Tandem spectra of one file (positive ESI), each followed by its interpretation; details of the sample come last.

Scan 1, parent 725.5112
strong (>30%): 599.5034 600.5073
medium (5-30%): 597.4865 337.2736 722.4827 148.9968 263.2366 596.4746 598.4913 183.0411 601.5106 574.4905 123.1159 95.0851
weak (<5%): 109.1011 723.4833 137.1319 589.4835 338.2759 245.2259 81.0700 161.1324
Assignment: C41H74O8P+; most likely C41H73O8P as [M+H]+. No structure assigned. Eluted at 575 s.
Possible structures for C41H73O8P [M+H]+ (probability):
- 0.30 CCCCCC=CCC=CCCCCCCCC(=O)OCC(COP(=O)(O)OCC)OC(=O)CCCCCCCC=CCC=CCCCCC
- 0.09 CCC=CCC=CCC=CCCCCCCCCCC(=O)OC(COC(=O)CCCCCCCC=CCCCCCC)COP(=O)(O)OCC
- 0.61 not listed
Fragment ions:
- 599.5034 C39H67O4+ (loss of C2H7O4P)
- 589.4835 C37H65O5+ (loss of C4H9O3P)
- 337.2736 C21H37O3+
- 263.2366 C18H31O+
- 183.0411 C5H12O5P+
- 137.1319 C10H17+
- 123.1159 C9H15+
- 109.1011 C8H13+
- 95.0851 C7H11+

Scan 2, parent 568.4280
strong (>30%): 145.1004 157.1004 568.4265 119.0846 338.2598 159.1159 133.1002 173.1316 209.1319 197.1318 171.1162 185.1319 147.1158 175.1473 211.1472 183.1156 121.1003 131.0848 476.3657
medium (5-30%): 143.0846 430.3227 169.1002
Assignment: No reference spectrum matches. Formula: undetermined. By mass alone: 171.1162 C13H15+. Eluted at 579 s.

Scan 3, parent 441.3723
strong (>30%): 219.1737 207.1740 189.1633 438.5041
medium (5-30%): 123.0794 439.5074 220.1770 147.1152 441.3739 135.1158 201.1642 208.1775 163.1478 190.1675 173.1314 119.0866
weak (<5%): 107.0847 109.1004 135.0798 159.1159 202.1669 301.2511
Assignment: C30H49O2+; most likely C30H48O2 as [M+H]+. No structure assigned. Eluted at 582 s.
Fragment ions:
- 441.3739 C30H49O2+ precursor
- 301.2511 C21H33O+ (loss of C9H16O)
- 219.1737 C15H23O+
- 207.1740 C14H23O+
- 201.1642 C15H21+
- 189.1633 C14H21+
- 173.1314 C13H17+
- 163.1478 C12H19+
- 159.1159 C12H15+
- 147.1152 C11H15+
- 135.1158 C10H15+
- 135.0798 C9H11O+
- 123.0794 C8H11O+
- 109.1004 C8H13+
- 107.0847 C8H11+

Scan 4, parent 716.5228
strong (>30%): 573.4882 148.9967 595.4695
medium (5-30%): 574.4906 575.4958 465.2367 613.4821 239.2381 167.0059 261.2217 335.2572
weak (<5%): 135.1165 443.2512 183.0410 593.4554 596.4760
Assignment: Ion formula probably C39H75NO8P+. Eluted at 593 s.
Possible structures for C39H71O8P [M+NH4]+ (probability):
- 0.30 CCC=CCC=CCC=CCCCCCCCC(=O)OC(COC(=O)CCCCCCCCCCCCCCC)COP(=O)(O)OCC
- 0.70 not listed
Fragment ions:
- 596.4760 C35H67NO4P+ (loss of C4H8O4)
- 595.4695 C32H68O7P+ (loss of C7H7NO)
- 593.4554 C32H66O7P+ (loss of C7H9NO)
- 573.4882 C37H65O4+ (loss of C2H10NO4P)
- 443.2512 C23H40O6P+
- 335.2572 C21H35O3+
- 261.2217 C18H29O+
- 239.2381 C16H31O+
- 183.0410 C5H12O5P+
- 135.1165 C10H15+

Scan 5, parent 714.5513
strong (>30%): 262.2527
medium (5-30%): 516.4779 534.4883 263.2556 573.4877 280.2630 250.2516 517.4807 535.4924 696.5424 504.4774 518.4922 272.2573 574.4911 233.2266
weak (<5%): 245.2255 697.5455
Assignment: A weak lead: HexCer 34:2;O3, C40H75NO9, [M+H]+. Eluted at 596 s.
Fragment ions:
- 696.5424 C40H74NO8+ (loss of H2O)
- 573.4877 C37H65O4+ (loss of C3H11NO5)
- 534.4883 C34H64NO3+ (loss of C6H12O6)
- 518.4922 C34H64NO2+ (loss of C6H12O7)
- 516.4779 C34H62NO2+ (loss of C6H14O7)
- 504.4774 C33H62NO2+
- 280.2630 C18H34NO+
- 272.2573 C16H34NO2+
- 262.2527 C18H32N+
- 250.2516 C17H32N+
- 233.2266 C17H29+

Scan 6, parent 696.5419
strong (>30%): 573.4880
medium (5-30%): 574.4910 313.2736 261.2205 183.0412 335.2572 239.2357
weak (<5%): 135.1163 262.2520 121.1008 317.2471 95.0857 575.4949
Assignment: Ion formula probably C40H74NO8+. Eluted at 598 s.
Fragment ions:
- 573.4880 C37H65O4+ (loss of C3H9NO4)
- 335.2572 C21H35O3+
- 313.2736 C19H37O3+
- 261.2205 C18H29O+
- 239.2357 C16H31O+
- 135.1163 C10H15+

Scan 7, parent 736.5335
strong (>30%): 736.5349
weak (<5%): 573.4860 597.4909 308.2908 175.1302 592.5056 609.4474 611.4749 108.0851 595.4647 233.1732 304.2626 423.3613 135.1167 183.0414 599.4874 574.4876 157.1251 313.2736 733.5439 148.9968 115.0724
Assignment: A weak lead: HexCer 34:2;O3, C40H75NO9, [M+Na]+. A better scan would help confirm this. Eluted at 598 s.
Fragment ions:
- 736.5349 C40H75NNaO9+ precursor
- 423.3613 C28H48NaO+
- 313.2736 C19H37O3+
- 233.1732 C12H25O4+
- 135.1167 C10H15+

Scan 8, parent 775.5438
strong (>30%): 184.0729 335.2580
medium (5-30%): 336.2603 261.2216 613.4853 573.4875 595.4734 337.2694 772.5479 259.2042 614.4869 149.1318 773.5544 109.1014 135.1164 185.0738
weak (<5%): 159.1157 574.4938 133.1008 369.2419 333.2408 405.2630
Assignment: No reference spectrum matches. Formula: undetermined. Losses from the precursor: C6H10O5 to 613.4853. By mass alone: 149.1318 C11H17+, 135.1164 C10H15+, 109.1014 C8H13+. Eluted at 610 s.

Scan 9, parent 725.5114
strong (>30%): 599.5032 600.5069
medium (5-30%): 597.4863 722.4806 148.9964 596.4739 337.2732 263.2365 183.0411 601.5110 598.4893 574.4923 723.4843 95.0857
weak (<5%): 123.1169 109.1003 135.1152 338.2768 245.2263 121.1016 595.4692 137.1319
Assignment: C41H74O8P+; most likely C41H73O8P as [M+H]+. No structure assigned. Class: Glycerophospholipids. Eluted at 612 s.
Possible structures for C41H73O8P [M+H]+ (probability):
- 0.30 CCCCCC=CCC=CCCCCCCCC(=O)OCC(COP(=O)(O)OCC)OC(=O)CCCCCCCC=CCC=CCCCCC
- 0.07 CCC=CCC=CCC=CCCCCCCCCCC(=O)OC(COC(=O)CCCCCCCC=CCCCCCC)COP(=O)(O)OCC
- 0.03 CCCCC=CCC=CCCCCCCCC(=O)OCC(COP(=O)(O)OCC)OC(=O)CCCCCCCC=CCC=CCCCCCC
- 0.60 not listed
Fragment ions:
- 599.5032 C39H67O4+ (loss of C2H7O4P)
- 337.2732 C21H37O3+
- 263.2365 C18H31O+
- 183.0411 C5H12O5P+
- 135.1152 C10H15+
- 123.1169 C9H15+
- 109.1003 C8H13+
- 95.0857 C7H11+

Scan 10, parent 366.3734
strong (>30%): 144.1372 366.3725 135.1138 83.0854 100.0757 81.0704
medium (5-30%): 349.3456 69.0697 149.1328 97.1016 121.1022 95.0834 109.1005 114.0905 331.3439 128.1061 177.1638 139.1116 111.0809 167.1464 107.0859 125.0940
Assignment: C24H48NO+; most likely C24H47NO as [M+H]+. No structure assigned. Eluted at 620 s.
Fragment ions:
- 366.3725 C24H48NO+ precursor
- 349.3456 C24H45O+ (loss of NH3)
- 177.1638 C13H21+ (loss of C11H27NO)
- 149.1328 C11H17+
- 144.1372 C8H18NO+
- 139.1116 C9H15O+
- 128.1061 C7H14NO+
- 121.1022 C9H13+
- 114.0905 C6H12NO+
- 111.0809 C7H11O+
- 109.1005 C8H13+
- 107.0859 C8H11+
- 100.0757 C5H10NO+
- 97.1016 C7H13+
- 83.0854 C6H11+
- 81.0704 C6H9+
- 69.0697 C5H9+

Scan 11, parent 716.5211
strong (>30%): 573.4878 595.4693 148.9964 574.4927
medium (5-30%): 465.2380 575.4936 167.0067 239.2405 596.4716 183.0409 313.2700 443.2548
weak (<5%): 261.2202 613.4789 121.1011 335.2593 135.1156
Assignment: Ion formula probably C39H75NO8P+. Eluted at 627 s.
Fragment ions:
- 595.4693 C32H68O7P+ (loss of C7H7NO)
- 573.4878 C37H65O4+ (loss of C2H10NO4P)
- 443.2548 C23H40O6P+
- 313.2700 C19H37O3+
- 261.2202 C18H29O+
- 183.0409 C5H12O5P+

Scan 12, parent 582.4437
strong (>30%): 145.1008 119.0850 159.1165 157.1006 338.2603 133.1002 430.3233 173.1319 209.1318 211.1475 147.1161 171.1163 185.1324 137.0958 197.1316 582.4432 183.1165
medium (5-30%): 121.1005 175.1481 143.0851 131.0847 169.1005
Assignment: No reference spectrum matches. Formula: undetermined. By mass alone: 173.1319 C13H17+, 171.1163 C13H15+, 159.1165 C12H15+, 157.1006 C12H13+, 145.1008 C11H13+, 143.0851 C11H11+, 119.0850 C9H11+. Eluted at 632 s.

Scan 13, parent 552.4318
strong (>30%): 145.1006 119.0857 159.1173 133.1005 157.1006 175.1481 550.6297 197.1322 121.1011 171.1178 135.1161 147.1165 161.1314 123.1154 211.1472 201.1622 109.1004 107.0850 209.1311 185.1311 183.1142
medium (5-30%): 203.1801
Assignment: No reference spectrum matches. Formula: undetermined. By mass alone: 159.1173 C12H15+, 157.1006 C12H13+, 147.1165 C11H15+, 145.1006 C11H13+, 121.1011 C9H13+, 119.0857 C9H11+, 107.0850 C8H11+. Eluted at 632 s.

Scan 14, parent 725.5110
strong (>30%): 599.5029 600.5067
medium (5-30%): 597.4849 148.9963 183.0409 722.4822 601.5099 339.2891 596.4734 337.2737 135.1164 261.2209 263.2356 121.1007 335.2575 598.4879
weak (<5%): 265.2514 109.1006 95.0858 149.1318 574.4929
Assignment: C41H74O8P+; most likely C41H73O8P as [M+H]+. No structure assigned. Eluted at 641 s.
Possible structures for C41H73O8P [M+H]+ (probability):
- 0.30 CCCCCC=CCC=CCCCCCCCC(=O)OCC(COP(=O)(O)OCC)OC(=O)CCCCCCCC=CCC=CCCCCC
- 0.09 CCC=CCC=CCC=CCCCCCCCCCC(=O)OC(COC(=O)CCCCCCCC=CCCCCCC)COP(=O)(O)OCC
- 0.61 not listed
Fragment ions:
- 599.5029 C39H67O4+ (loss of C2H7O4P)
- 339.2891 C21H39O3+
- 337.2737 C21H37O3+
- 335.2575 C21H35O3+
- 265.2514 C18H33O+
- 263.2356 C18H31O+
- 261.2209 C18H29O+
- 183.0409 C5H12O5P+
- 135.1164 C10H15+
- 121.1007 C9H13+
- 109.1006 C8H13+
- 95.0858 C7H11+

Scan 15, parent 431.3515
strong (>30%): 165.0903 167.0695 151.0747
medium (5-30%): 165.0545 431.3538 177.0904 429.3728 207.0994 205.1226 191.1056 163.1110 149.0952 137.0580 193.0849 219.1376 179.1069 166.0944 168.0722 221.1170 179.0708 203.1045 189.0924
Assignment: Ion formula probably C28H47O3+. A better scan would help confirm this. Eluted at 642 s.
Fragment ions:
- 431.3538 C28H47O3+ precursor
- 221.1170 C13H17O3+
- 219.1376 C14H19O2+
- 207.0994 C12H15O3+
- 205.1226 C13H17O2+
- 203.1045 C13H15O2+
- 193.0849 C11H13O3+
- 191.1056 C12H15O2+
- 179.1069 C11H15O2+
- 179.0708 C10H11O3+
- 177.0904 C11H13O2+
- 167.0695 C9H11O3+
- 165.0903 C10H13O2+
- 165.0545 C9H9O3+
- 163.1110 C11H15O+
- 151.0747 C9H11O2+
- 149.0952 C10H13O+
- 137.0580 C8H9O2+

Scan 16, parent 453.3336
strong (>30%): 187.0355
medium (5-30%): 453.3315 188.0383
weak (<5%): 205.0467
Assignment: Ion formula probably C28H46NaO3+. Eluted at 642 s.
Possible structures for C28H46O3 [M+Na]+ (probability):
- 0.11 Cc1c(O)cc2c(c1C=O)OC(C)(CCCC(C)CCCC(C)CCCC(C)C)CC2
- 0.10 Cc1cc(O)c(C=O)c2c1OC(C)(CCCC(C)CCCC(C)CCCC(C)C)CC2
- 0.06 CC(=O)c1c(O)ccc2c1OC(C)(CCCC(C)CCCC(C)CCCC(C)C)CC2
- 0.04 CC(=O)c1cc2c(cc1O)OC(C)(CCCC(C)CCCC(C)CCCC(C)C)CC2
- 0.69 not listed
Fragment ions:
- 453.3315 C28H46NaO3+ precursor
- 187.0355 C9H8NaO3+

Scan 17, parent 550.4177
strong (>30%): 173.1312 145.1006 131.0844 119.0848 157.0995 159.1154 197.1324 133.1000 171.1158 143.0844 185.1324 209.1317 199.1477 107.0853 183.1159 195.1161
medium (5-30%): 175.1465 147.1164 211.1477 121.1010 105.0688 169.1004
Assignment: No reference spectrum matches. Formula: undetermined. By mass alone: 147.1164 C11H15+, 145.1006 C11H13+, 121.1010 C9H13+, 107.0853 C8H11+. Eluted at 646 s.

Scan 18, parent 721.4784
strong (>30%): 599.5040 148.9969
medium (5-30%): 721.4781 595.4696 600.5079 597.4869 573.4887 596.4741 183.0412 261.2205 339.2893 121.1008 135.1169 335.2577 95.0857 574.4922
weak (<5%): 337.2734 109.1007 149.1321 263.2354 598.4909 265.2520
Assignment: C39H71NaO8P+; most likely C39H71O8P as [M+Na]+. No structure assigned. Class: Glycerophospholipids. Eluted at 648 s.
Possible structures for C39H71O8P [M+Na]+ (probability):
- 0.30 CCC=CCC=CCC=CCCCCCCCC(=O)OC(COC(=O)CCCCCCCCCCCCCCC)COP(=O)(O)OCC
- 0.05 CCCCCC=CCCCCCCCC(=O)OCC(COP(=O)(O)OCC)OC(=O)CCCCCCCC=CCC=CCCCCCC
- 0.04 CCC=CCC=CCC=CCCCCCCCCCC(=O)OC(COC(=O)CCCCCCCCCCCCC)COP(=O)(O)OCC
- 0.61 not listed
Fragment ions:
- 721.4781 C39H71NaO8P+ precursor
- 599.5040 C37H68NaO4+ (loss of C2H3O4P)
- 597.4869 C37H66NaO4+ (loss of C2H5O4P)
- 573.4887 C37H65O4+ (loss of C2H6NaO4P)
- 339.2893 C21H39O3+
- 337.2734 C21H37O3+
- 335.2577 C21H35O3+
- 261.2205 C18H29O+
- 149.1321 C11H17+
- 148.9969 C2H7NaO4P+
- 135.1169 C10H15+
- 121.1008 C9H13+
- 109.1007 C8H13+
- 95.0857 C7H11+

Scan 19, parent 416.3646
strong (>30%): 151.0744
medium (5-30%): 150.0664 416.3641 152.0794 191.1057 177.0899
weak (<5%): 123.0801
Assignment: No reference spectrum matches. Ranked ion formulas (unconfirmed): C26H46N3O+ 0.09. Eluted at 653 s.

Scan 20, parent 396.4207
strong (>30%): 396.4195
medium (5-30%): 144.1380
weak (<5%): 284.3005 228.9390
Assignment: Composition C26H54NO+; not identified further. A better scan would help confirm this. Eluted at 653 s.
Possible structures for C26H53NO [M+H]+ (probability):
- 0.27 N-hexadecyldecanamide, CCCCCCCCCCCCCCCCNC(=O)CCCCCCCCC
- 0.19 16-methyl-N-octylheptadecanamide, CCCCCCCCNC(=O)CCCCCCCCCCCCCCC(C)C
- 0.14 N-octyloctadecanamide, CCCCCCCCCCCCCCCCCC(=O)NCCCCCCCC
- 0.40 not listed
Fragment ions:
- 396.4195 C26H54NO+ precursor
- 144.1380 C8H18NO+

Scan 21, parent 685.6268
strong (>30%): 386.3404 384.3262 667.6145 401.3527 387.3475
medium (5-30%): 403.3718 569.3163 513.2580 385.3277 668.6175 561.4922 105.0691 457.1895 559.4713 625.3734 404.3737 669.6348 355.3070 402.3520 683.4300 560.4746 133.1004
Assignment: Ion formula probably C44H81N2O3+. Eluted at 667 s.
Possible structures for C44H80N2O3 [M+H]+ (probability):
- 0.26 CCCCCCCCCCCCCCCCCC(=O)NCc1cccc(CNC(=O)CCCCCCCCCCC(O)CCCCCC)c1
- 0.74 not listed
Fragment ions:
- 667.6145 C44H79N2O2+ (loss of H2O)
- 561.4922 C35H65N2O3+ (loss of C9H16)
- 401.3527 C26H45N2O+
- 386.3404 C26H44NO+
- 384.3262 C26H42NO+
- 133.1004 C10H13+
- 105.0691 C8H9+

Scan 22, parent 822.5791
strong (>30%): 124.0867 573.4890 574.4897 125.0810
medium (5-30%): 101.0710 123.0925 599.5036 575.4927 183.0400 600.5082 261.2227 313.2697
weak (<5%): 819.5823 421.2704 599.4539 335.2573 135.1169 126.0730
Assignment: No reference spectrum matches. Formula: undetermined. By mass alone: 123.0925 C7H11N2+, 101.0710 C4H9N2O+. Eluted at 675 s.

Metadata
Source given for the study: food metagenome
Mass spectrometer: maXis
Run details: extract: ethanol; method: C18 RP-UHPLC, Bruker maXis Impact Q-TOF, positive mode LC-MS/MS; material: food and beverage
Study: Global Foodomics dataset 3500
Tags: food
